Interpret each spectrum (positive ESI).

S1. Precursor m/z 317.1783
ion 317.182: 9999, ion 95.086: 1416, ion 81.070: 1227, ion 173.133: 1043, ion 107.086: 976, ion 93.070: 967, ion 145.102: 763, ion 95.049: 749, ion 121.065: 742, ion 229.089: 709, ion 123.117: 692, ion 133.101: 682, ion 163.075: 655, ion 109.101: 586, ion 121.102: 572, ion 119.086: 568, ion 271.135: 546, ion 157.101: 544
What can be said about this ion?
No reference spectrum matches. Candidate ion formulas, none certain: C16H29O4S+ (91% of fragment height). Small ions: 173.133 C13H17+, 157.101 C12H13+, 145.102 C11H13+, 133.101 C10H13+, 123.117 C9H15+, 121.102 C9H13+, 119.086 C9H11+, 109.101 C8H13+, 107.086 C8H11+, 95.086 C7H11+, 95.049 C6H7O+, 93.070 C7H9+, 81.070 C6H9+. Retention 4.4 min.

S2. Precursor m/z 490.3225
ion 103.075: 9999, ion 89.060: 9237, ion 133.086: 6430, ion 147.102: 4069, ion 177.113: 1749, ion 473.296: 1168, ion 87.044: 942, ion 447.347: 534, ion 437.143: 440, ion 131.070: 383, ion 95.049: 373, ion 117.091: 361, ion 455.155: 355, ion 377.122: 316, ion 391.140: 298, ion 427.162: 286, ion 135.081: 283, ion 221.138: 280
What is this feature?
Likely COCCOCCOCCOCCOCCOCCOCCOCCOCCOCCO (C21H44O11, [M+NH4]+). Estimated probability 0.75. Retention 4.6 min.
Possible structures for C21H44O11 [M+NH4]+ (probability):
COCCOCCOCCOCCOCCOCCOCCOCCOCCOCCO: 0.75
none of these: 0.25
Assigned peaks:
87.044 = C4H7O2+
89.060 = C4H9O2+
103.075 = C5H11O2+ (piece *CCOCCOC)
133.086 = C6H13O3+
147.102 = C7H15O3+ (piece *CCOCCOCCOC)
177.113 = C8H17O4+
473.296 = C21H45O11+ loss of NH3

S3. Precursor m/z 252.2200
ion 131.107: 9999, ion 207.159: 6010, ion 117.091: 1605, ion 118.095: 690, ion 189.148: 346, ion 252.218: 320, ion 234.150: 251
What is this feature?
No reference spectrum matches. Formula: undetermined. Retention 4.6 min.

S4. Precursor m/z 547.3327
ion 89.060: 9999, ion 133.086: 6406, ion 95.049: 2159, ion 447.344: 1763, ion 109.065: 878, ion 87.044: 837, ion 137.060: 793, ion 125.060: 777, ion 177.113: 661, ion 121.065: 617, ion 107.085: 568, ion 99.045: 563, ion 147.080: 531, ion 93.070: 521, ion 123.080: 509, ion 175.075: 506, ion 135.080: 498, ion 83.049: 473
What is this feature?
[M+H]+ of C24H50O13; best candidate, uncertain: dodecaethylene glycol, OCCOCCOCCOCCOCCOCCOCCOCCOCCOCCOCCOCCO. Estimated probability 0.63. Retention 4.4 min.
Possible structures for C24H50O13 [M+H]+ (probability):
dodecaethylene glycol, OCCOCCOCCOCCOCCOCCOCCOCCOCCOCCOCCOCCO: 0.63
none of these: 0.37
Assigned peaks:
83.049 = C5H7O+
87.044 = C4H7O2+
89.060 = C4H9O2+
93.070 = C7H9+
95.049 = C6H7O+
99.045 = C5H7O2+
107.085 = C8H11+
109.065 = C7H9O+
121.065 = C8H9O+
123.080 = C8H11O+
125.060 = C7H9O2+
133.086 = C6H13O3+
135.080 = C9H11O+
137.060 = C8H9O2+
147.080 = C10H11O+
175.075 = C11H11O2+
177.113 = C8H17O4+

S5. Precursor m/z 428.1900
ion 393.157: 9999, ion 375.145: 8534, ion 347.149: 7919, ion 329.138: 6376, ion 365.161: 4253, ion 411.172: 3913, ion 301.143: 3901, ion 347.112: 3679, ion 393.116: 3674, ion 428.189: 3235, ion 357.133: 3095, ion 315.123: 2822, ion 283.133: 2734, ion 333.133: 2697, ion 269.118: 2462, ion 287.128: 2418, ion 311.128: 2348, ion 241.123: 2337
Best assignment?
C20H30NO9+; most likely C20H26O9 as [M+NH4]+. No structure assigned. Estimated probability 0.97. Retention 4.7 min.
Assigned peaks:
269.118 = C17H17O3+ loss of C3H13NO6
283.133 = C18H19O3+ loss of C2H11NO6
287.128 = C17H19O4+ loss of C3H11NO5
301.143 = C18H21O4+ loss of C2H9NO5
311.128 = C19H19O4+ loss of CH11NO5
315.123 = C18H19O5+ loss of C2H11NO4
329.138 = C19H21O5+ loss of CH9NO4
333.133 = C18H21O6+ loss of C2H9NO3
347.112 = C18H19O7+ loss of C2H11NO2
347.149 = C19H23O6+ loss of CH7NO3
357.133 = C20H21O6+ loss of H9NO3
365.161 = C19H25O7+ loss of CH5NO2
375.145 = C20H23O7+ loss of 2 H2O + NH3
428.189 = C20H30NO9+ precursor

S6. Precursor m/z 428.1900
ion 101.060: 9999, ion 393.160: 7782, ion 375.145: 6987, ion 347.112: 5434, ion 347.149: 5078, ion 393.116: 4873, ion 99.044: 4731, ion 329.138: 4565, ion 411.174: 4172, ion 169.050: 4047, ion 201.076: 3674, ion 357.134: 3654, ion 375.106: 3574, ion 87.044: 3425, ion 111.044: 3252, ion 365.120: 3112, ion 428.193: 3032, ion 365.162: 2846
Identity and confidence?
C20H30NO9+; most likely C20H26O9 as [M+NH4]+. No structure assigned. This scan alone may not settle the call. Estimated probability 0.78. Retention 4.3 min.
Assigned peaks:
87.044 = C4H7O2+
99.044 = C5H7O2+
101.060 = C5H9O2+
111.044 = C6H7O2+
169.050 = C8H9O4+
201.076 = C9H13O5+
329.138 = C19H21O5+ loss of CH9NO4
347.112 = C18H19O7+ loss of C2H11NO2
347.149 = C19H23O6+ loss of CH7NO3
357.134 = C20H21O6+ loss of H9NO3
375.145 = C20H23O7+ loss of 2 H2O + NH3
428.193 = C20H30NO9+ precursor

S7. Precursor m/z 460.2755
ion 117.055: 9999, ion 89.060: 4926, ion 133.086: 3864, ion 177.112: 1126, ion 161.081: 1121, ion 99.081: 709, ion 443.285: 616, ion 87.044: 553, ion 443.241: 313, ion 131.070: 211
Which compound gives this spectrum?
Likely COC(=O)COCCOCCOCCOCCOCCOCCOCCOCCO (C19H38O11, [M+NH4]+). Estimated probability 0.74. Retention 4.6 min.
Possible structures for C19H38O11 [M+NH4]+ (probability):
COC(=O)COCCOCCOCCOCCOCCOCCOCCOCCO: 0.74
O=C(O)CCOCCOCCOCCOCCOCCOCCOCCOCCO: 0.05
none of these: 0.21
Assigned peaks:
87.044 = C4H7O2+
89.060 = C4H9O2+ (piece *CCOCCO)
99.081 = C6H11O+
117.055 = C5H9O3+
133.086 = C6H13O3+ (piece *CCOCCOCCO)
161.081 = C7H13O4+
177.112 = C8H17O4+ (piece *CCOCCOCCOCCO)

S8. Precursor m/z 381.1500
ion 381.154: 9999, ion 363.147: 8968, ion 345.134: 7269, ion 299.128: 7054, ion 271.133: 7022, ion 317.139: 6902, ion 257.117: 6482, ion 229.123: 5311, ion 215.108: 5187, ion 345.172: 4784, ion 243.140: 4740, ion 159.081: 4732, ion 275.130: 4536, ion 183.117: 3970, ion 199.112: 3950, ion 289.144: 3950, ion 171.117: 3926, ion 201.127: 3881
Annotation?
Probably not a sample metabolite as such: calcium adduct ion, CaC14H31NO6S+. Estimated probability 0.53. Retention 4.3 min.

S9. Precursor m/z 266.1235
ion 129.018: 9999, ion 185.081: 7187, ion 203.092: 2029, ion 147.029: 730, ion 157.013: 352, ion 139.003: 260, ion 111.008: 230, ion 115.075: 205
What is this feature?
[M+NH4]+ of C10H16O7; best candidate, uncertain: 2-(2-butoxy-2-oxoethyl)-2-hydroxybutanedioic acid, CCCCOC(=O)CC(O)(CC(=O)O)C(=O)O. Likely class: Carboxylic acids and derivatives. Estimated probability 0.60. Retention 4.4 min.
Possible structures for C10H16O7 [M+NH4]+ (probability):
2-(2-butoxy-2-oxoethyl)-2-hydroxybutanedioic acid, CCCCOC(=O)CC(O)(CC(=O)O)C(=O)O: 0.60
none of these: 0.40
Assigned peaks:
129.018 = C5H5O4+ loss of C5H15NO3
147.029 = C5H7O5+ loss of C5H13NO2
185.081 = C9H13O4+ loss of CH7NO3
203.092 = C9H15O5+ loss of CH5NO2

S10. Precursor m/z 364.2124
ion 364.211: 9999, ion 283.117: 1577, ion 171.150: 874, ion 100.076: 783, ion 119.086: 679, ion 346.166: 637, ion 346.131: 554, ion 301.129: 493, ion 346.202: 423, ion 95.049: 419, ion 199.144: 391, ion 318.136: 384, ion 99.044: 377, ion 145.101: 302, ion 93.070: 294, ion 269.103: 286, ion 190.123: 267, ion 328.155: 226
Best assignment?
Ion formula C20H30NO5+; adduct and structure open. Retention 4.3 min.

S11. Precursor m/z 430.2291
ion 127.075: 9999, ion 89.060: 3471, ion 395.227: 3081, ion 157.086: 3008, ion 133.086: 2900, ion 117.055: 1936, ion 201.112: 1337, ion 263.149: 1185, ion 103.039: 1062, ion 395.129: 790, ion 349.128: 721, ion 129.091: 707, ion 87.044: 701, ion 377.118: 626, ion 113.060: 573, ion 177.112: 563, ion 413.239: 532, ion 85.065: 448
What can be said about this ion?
Tentatively COC(=O)COCCOCCOCCOCCOCCOCCOCC(=O)O or a related isomer (C17H32O11, [M+NH4]+). This scan alone may not settle the call. Estimated probability 0.50. Retention 4.5 min.
Possible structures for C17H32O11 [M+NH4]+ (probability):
COC(=O)COCCOCCOCCOCCOCCOCCOCC(=O)O: 0.39
none of these: 0.61
Assigned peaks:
85.065 = C5H9O+
87.044 = C4H7O2+
89.060 = C4H9O2+
103.039 = C4H7O3+
113.060 = C6H9O2+
117.055 = C5H9O3+
127.075 = C7H11O2+
129.091 = C7H13O2+
133.086 = C6H13O3+
157.086 = C8H13O3+
177.112 = C8H17O4+
201.112 = C10H17O4+
263.149 = C12H23O6+ loss of C5H13NO5

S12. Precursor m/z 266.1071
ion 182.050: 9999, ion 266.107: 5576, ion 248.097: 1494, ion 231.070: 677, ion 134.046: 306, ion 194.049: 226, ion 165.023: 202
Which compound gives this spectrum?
Likely CSc1nc(NCC=C(C)CO)c2[nH]cnc2n1 (C11H15N5OS, [M+H]+). Estimated probability 0.80. Retention 4.7 min.
Possible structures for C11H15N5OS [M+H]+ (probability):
CSc1nc(NCC=C(C)CO)c2[nH]cnc2n1: 0.80
none of these: 0.20
Assigned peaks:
182.050 = C6H8N5S+ (piece *Nc1nc(SC)nc2nc[nH]c12)
231.070 = C11H11N4S+ loss of H2O + NH3
248.097 = C11H14N5S+ loss of H2O
266.107 = C11H16N5OS+ precursor

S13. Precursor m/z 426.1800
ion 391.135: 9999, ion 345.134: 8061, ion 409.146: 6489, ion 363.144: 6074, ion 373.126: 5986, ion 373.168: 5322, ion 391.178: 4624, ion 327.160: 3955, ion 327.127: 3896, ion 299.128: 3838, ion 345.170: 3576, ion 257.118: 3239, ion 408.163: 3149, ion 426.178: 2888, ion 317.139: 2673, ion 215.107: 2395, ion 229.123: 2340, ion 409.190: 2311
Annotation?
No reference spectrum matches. Formula: undetermined. Retention 4.7 min.

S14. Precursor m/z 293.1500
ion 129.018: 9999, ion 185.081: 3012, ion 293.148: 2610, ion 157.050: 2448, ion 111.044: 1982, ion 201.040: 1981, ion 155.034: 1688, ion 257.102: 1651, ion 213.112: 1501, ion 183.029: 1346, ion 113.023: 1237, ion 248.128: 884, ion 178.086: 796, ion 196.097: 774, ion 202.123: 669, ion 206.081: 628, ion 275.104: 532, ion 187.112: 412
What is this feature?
[M+H]+ of C15H20N2O4; best candidate, uncertain: 2-acetamido-5-oxo-5-(2-phenylethylamino)pentanoic acid, CC(=O)NC(CCC(=O)NCCc1ccccc1)C(=O)O. This scan alone may not settle the call. Estimated probability 0.57. Retention 4.7 min.
Possible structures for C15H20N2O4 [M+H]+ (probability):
2-acetamido-5-oxo-5-(2-phenylethylamino)pentanoic acid, CC(=O)NC(CCC(=O)NCCc1ccccc1)C(=O)O: 0.57
none of these: 0.43
Assigned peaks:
111.044 = C6H7O2+ loss of C9H14N2O2
113.023 = C5H5O3+ loss of C10H16N2O
129.018 = C5H5O4+ loss of C10H16N2
155.034 = C7H7O4+ loss of C8H14N2
157.050 = C7H9O4+ loss of C8H12N2
178.086 = C10H12NO2+ loss of C5H9NO2
185.081 = C9H13O4+ loss of C6H8N2
187.112 = C13H15O+ loss of C2H6N2O3
196.097 = C10H14NO3+ loss of C5H7NO
202.123 = C13H16NO+ loss of C2H5NO3
206.081 = C11H12NO3+ loss of C4H9NO
213.112 = C11H17O4+ loss of C4H4N2
248.128 = C14H18NO3+ loss of CH3NO
293.148 = C15H21N2O4+ precursor

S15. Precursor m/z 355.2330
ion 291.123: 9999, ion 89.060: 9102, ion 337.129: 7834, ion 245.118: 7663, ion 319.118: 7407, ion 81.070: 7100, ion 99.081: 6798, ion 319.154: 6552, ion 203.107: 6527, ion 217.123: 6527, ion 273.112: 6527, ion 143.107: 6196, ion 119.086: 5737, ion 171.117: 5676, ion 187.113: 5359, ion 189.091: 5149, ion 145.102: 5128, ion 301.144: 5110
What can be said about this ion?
C16H35O8+; most likely C16H34O8 as [M+H]+. No structure assigned. This scan alone may not settle the call. Estimated probability 0.78. Retention 4.5 min.
Assigned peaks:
81.070 = C6H9+
89.060 = C4H9O2+
99.081 = C6H11O+
119.086 = C9H11+
143.107 = C8H15O2+
145.102 = C11H13+
171.117 = C13H15+ loss of C3H20O8
187.113 = C13H15O+ loss of C3H20O7
189.091 = C12H13O2+ loss of C4H22O6

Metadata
Species named by the depositors: Coral reef
Study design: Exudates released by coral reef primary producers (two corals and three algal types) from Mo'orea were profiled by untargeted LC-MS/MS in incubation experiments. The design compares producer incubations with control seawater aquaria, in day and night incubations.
Setting: coral reef, Mo'orea (mesocosm incubation)
Material: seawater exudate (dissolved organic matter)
Project: IIN - Coral Reef Metabolites Moorea
